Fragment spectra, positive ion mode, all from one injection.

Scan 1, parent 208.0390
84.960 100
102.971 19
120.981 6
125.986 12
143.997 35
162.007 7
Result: Reads as calcium adduct ion (CaC7H10N3O2+). (p = 0.80). Eluted at 3.3 min.

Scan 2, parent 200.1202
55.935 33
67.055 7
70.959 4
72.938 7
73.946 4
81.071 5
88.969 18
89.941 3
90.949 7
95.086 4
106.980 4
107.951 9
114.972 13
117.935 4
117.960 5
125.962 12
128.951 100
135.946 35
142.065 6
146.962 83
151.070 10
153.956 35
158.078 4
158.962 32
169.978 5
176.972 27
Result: Formula: undetermined. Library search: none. Eluted at 4.5 min.

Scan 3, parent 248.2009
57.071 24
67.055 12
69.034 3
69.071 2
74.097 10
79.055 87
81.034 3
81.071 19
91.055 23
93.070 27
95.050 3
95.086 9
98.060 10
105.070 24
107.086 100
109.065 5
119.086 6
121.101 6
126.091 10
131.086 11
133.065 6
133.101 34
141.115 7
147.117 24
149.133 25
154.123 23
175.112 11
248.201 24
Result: Likely the lipid FA 12:4 amide of isobutylamine (C16H25NO, [M+H]+). (p = 0.73). Eluted at 4.1 min.
Peak formulas, by exact mass: 57.071 C4H9+; 67.055 C5H7+; 74.097 C4H12N+; 79.055 C6H7+; 81.071 C6H9+; 91.055 C7H7+; 93.070 C7H9+; 95.086 C7H11+; 98.060 C5H8NO+; 105.070 C8H9+; 107.086 C8H11+; 109.065 C7H9O+; 119.086 C9H11+; 121.101 C9H13+; 126.091 C7H12NO+; 131.086 C10H11+; 133.065 C9H9O+; 133.101 C10H13+; 147.117 C11H15+; 149.133 C11H17+ (loss of C5H9NO); 154.123 C9H16NO+ (loss of C7H10); 175.112 C12H15O+ (loss of C4H11N); 248.201 precursor

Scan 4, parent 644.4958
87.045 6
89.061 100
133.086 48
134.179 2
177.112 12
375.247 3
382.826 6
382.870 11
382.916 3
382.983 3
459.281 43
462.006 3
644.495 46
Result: C32H70NO11+; most likely C32H66O11 as [M+NH4]+. No structure assigned. Likely class: Organooxygen compounds. (p = 0.88). Eluted at 5.2 min.
Peak formulas, by exact mass: 87.045 C4H7O2+; 89.061 C4H9O2+; 133.086 C6H13O3+; 177.112 C8H17O4+; 459.281 C20H43O11+; 644.495 precursor
Candidates for C32H66O11 [M+NH4]+, with the chance of each: CCCCCCCCCCCCOCCOCCOCCOCCOCCOCCOCCOCCOCCOCCO: 0.37; CC(C)CC(C)CC(CC(C)C)OCCOCCOCCOCCOCCOCCOCCOCCOCCOCCO: 0.06; CCCCCCCCCCC(C)OCCOCCOCCOCCOCCOCCOCCOCCOCCOCCO (in silico): 0.04; something else: 0.53

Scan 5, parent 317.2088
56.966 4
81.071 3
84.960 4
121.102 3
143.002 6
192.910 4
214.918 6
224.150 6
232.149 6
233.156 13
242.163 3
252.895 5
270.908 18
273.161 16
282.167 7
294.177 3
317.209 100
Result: Ion formula probably C18H30NaO3+. This scan alone may not settle the call. Eluted at 4.8 min.

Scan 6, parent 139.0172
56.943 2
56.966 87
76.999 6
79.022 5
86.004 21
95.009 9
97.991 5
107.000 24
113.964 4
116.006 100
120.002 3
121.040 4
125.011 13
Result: Reads as calcium adduct ion (CaC4H7N2O+). (p = 0.92). Eluted at 2.9 min.

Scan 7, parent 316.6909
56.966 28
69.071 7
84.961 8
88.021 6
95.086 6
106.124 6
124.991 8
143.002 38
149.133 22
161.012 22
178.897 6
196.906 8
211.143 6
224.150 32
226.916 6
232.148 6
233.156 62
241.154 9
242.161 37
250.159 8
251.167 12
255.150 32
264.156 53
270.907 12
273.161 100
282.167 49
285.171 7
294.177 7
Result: Formula: undetermined. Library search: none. Eluted at 4.8 min.

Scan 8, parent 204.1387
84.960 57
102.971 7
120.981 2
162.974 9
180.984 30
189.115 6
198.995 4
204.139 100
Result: Reads as inorganic or metal-containing ion. (p = 0.80). Eluted at 4.4 min.

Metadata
Organism: Byttneria aspera
Acquired on: Q Exactive
Run details: extract: ethyl acetate (100%); method: Q Exactive, reverse phase C18, ESI positive; material: leaves
Project: sdiv ecometabolomics toydataset
